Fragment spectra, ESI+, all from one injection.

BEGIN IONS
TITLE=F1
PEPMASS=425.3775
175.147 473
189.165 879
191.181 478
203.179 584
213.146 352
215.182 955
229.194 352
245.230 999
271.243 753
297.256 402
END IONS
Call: Ion formula C30H49O+; adduct and structure open. This scan alone may not settle the call. Elutes at 598 s.

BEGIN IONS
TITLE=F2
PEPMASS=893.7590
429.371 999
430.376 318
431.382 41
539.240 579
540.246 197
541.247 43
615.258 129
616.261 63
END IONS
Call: Tentative composition C58H101O6+. Much of the strong signal is not assigned to this ion. Elutes at 604 s.

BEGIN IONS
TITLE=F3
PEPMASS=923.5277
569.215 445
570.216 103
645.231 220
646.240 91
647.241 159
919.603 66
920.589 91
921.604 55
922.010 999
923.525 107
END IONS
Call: Tentative composition C55H72N4NaO7+. This scan alone may not settle the call. Much of the strong signal is not assigned to this ion. Elutes at 690 s.

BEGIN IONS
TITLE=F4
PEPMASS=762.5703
184.073 226 C9H12O4+•
239.236 85 C16H31O+
240.244 33
313.274 999 C19H37O3+
314.279 204
315.279 61
551.502 267 C35H67O4+
552.511 120
553.510 57
650.435 34
END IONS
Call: Tentatively CCCCCCCCCCCCCCCC(=O)OCC(COC1OC(C(=O)O)C(O)C(O)C1O)OC(=O)CCCCCCCCCCCCCCC or a related isomer (C41H76O11, [M+NH4]+). Elutes at 651 s.
Chance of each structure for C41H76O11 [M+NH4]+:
CCCCCCCCCCCCCCCC(=O)OCC(COC1OC(C(=O)O)C(O)C(O)C1O)OC(=O)CCCCCCCCCCCCCCC: 65%
something else: 35%

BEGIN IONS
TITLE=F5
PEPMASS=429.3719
175.110 196
177.090 606 C11H13O2+
179.110 226
189.126 203
191.108 553
201.127 210 C14H17O+
205.122 999 C13H17O2+
219.138 420 C14H19O2+
247.171 303
429.374 241 precursor
END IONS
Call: Ion formula C29H49O2+; adduct and structure open. This scan alone may not settle the call. Elutes at 602 s.

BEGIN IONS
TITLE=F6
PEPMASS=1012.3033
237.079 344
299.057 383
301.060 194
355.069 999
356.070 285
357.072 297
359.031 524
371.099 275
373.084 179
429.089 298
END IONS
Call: Reads as siloxane background ion. Elutes at 656 s.

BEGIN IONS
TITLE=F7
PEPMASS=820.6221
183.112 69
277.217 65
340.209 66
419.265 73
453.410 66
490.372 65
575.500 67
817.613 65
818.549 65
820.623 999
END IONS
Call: Tentative composition C46H87NNaO9+. This ion alone may not settle the call. Elutes at 674 s.

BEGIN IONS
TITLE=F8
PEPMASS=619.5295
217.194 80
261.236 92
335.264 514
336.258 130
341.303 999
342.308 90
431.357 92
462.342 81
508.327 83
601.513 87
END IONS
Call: Ion formula C39H71O5+; adduct and structure open. Elutes at 615 s.

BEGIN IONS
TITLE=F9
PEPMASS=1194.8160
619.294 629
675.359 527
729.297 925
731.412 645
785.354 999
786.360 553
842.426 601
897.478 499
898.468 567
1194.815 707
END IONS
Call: Tentative composition C73H112NO12+. Elutes at 649 s.

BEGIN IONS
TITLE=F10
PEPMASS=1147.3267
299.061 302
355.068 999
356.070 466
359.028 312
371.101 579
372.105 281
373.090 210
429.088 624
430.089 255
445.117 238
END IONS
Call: Reads as siloxane background ion. Elutes at 660 s.

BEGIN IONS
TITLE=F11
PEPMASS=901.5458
406.193 163
407.183 204 C20H27N2O7+
591.251 157 C36H35N2O6+
593.287 163 C38H41O6+
605.239 390 C35H33N4O6+
623.250 999 C35H35N4O7+
624.253 492
625.252 323
842.582 209
901.558 199
END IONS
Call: Tentative composition C55H73N4O7+. Elutes at 605 s.
Chance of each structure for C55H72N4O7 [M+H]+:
C=Cc1c(C)c2cc3nc(c4c5[nH]c(cc6nc(cc1[nH]2)C(C=O)=C6CC)c(C)c5C(=O)C4(O)C(=O)OC)C(CCC(=O)OCC=C(C)CCCC(C)CCCC(C)CCCC(C)C)C3C: 9%
C=CC1=C(C)C2=NC1=CC1=NC(=C(CC)C1=CO)C=c1[nH]c3c(c1C)C(=O)C(O)(C(=O)OC)C=3C1=NC(=C2)C(C)C1CCC(=O)OCC=C(C)CCCC(C)CCCC(C)CCCC(C)C: 3%
something else: 88%

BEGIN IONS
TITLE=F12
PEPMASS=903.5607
548.237 276 C30H34N3O7+
591.266 331
593.273 419 C35H37N4O5+
607.254 709 C35H35N4O6+
608.261 588 C37H38NO7+
609.245 999 C35H35N3O7+•
625.267 482 C35H37N4O7+
885.552 279 C55H73N4O6+
901.560 509
903.569 464 precursor
END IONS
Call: Tentative composition C55H75N4O7+. Likely class: Tetrapyrroles and derivatives. This scan alone may not settle the call. Elutes at 672 s.

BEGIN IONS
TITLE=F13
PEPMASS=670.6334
250.251 318
251.237 212 C17H31O+
264.268 335 C18H34N+
268.265 874
282.278 999 C18H36NO+
286.273 651 C17H36NO2+
616.602 183 C41H78NO2+
634.618 518
652.623 720 C41H82NO4+
653.626 543
END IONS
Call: C41H84NO5+; most likely C41H83NO5 as [M+H]+. No structure assigned. Elutes at 642 s.

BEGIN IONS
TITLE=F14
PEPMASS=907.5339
415.215 126
433.234 190
553.222 999
554.222 346
555.228 110
594.284 125
597.215 145
629.234 382 C35H34N4NaO6+
630.240 229
905.577 157
END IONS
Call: Tentative composition C55H72N4NaO6+. Elutes at 625 s.

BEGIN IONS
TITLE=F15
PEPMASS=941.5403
558.224 999
585.249 367
613.245 308 C35H34N4NaO5+
626.243 457
643.249 823 C36H36N4NaO6+
644.272 382 C37H39N3NaO6+
897.562 301
923.532 787 C55H72N4NaO7+
924.533 351
941.541 929 precursor
END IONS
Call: Tentative composition C55H74N4NaO8+. This ion alone may not settle the call. Elutes at 695 s.

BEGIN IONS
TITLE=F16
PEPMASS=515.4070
185.125 122
193.119 999 C10H18NaO2+
193.153 100
194.123 180
201.165 90
220.980 109
230.089 93
237.118 172
265.930 87
411.385 84 C26H51O3+
END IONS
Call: Tentative composition C31H56NaO4+. This ion alone may not settle the call. Elutes at 599 s.

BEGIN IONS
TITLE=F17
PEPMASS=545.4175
185.008 58
191.105 999 C10H16NaO2+
192.106 175
220.207 48
368.994 48
452.211 53
461.408 57
510.432 53
543.532 48
545.422 106 precursor
END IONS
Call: Tentative composition C32H58NaO5+. This ion alone may not settle the call. Elutes at 631 s.

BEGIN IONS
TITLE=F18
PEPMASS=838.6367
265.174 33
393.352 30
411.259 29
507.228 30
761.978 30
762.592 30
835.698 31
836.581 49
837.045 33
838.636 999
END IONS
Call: Tentative composition C46H89NNaO10+. This ion alone may not settle the call. Elutes at 654 s.

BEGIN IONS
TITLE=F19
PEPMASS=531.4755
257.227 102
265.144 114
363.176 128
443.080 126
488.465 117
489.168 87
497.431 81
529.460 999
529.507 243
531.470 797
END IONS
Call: Formula candidates: C35H63O3+ (26% of fragment height). Elutes at 644 s.

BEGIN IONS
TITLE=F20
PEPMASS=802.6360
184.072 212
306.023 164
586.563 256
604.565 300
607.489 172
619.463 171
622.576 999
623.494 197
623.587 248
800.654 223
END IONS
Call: Tentative composition C45H88NO10+. This scan alone may not settle the call. Elutes at 636 s.

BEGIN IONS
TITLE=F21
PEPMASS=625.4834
193.053 102
211.062 137
217.157 115
241.201 78
280.237 69
325.198 53
405.346 131
423.362 999 C30H47O+
424.369 171 C30H48O+•
425.361 87 C26H49O4+
END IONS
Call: Tentative composition C40H65O5+. This scan alone may not settle the call. Elutes at 626 s.

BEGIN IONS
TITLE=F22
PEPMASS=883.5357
533.254 590 C33H33N4O3+
534.267 110 C38H34N2O+•
561.253 81
592.267 387 C37H38NO6+
593.275 999 C35H37N4O5+
594.275 207 C39H36N3O3+
607.260 64
869.554 265
870.561 66
883.536 284 precursor
END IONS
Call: Tentative composition C55H71N4O6+. This ion alone may not settle the call. Elutes at 669 s.

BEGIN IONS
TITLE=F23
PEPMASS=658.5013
227.091 36 C11H15O5+
251.128 12 C14H19O4+
264.122 19
265.121 38 C18H17O2+
267.084 12 C11H16NaO6+
434.249 38 C22H37NNaO6+
546.377 164 C30H53NNaO6+
547.378 38
656.480 32
658.500 999 precursor
END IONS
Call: Tentative composition C38H69NNaO6+. This ion alone may not settle the call. Elutes at 631 s.

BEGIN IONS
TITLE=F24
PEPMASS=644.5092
193.048 110
195.066 114 C10H11O4+
209.080 46 C11H13O4+
211.061 88
213.076 999 C10H13O5+
214.084 68
229.074 83
253.075 96
309.089 31
535.337 64
END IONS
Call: Tentative composition C36H70NO8+. This scan alone may not settle the call. Elutes at 619 s.

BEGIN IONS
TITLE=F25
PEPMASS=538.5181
196.211 119
208.206 999 C14H26N+
209.208 223
226.217 219 C14H28NO+
236.239 69
252.272 63
254.246 72
264.267 238 C18H34N+
265.272 104
END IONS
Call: Tentative composition C34H68NO3+. This scan alone may not settle the call. Elutes at 653 s.

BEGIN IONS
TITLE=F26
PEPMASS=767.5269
247.062 27
263.213 20
313.281 25
314.275 49
336.174 34
511.286 202 C25H44NaO9+
512.296 58
552.498 22
591.492 51
767.530 999 precursor
END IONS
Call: Tentative composition C41H76NaO11+. This ion alone may not settle the call. Elutes at 650 s.

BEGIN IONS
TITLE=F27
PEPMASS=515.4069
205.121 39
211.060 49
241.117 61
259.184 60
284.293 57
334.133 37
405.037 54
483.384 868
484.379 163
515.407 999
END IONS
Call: Tentative composition C31H56NaO4+. This scan alone may not settle the call. Elutes at 631 s.

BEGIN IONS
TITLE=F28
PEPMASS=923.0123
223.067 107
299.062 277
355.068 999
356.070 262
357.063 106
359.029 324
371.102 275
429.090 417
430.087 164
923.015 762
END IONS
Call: Reads as siloxane background ion. Elutes at 658 s.

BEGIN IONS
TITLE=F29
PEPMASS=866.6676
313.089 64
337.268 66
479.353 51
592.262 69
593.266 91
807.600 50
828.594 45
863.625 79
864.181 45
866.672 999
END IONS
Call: Tentative composition C48H93NNaO10+. This ion alone may not settle the call. Elutes at 692 s.

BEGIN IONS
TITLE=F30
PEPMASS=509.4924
172.990 90
189.019 79
213.184 81 C13H25O2+
319.295 97
337.309 999 C22H41O2+
338.306 213
350.340 83
469.279 92
479.330 125
491.483 287 C33H63O2+
END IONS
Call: Tentative composition C33H65O3+. Elutes at 642 s.

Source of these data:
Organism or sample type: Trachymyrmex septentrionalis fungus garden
MS platform: maXis
Extract: dichloromethane/methanol
Material: fungus garden
Method: C18 reversed phase, ESI, maXis Q-TOF
Study: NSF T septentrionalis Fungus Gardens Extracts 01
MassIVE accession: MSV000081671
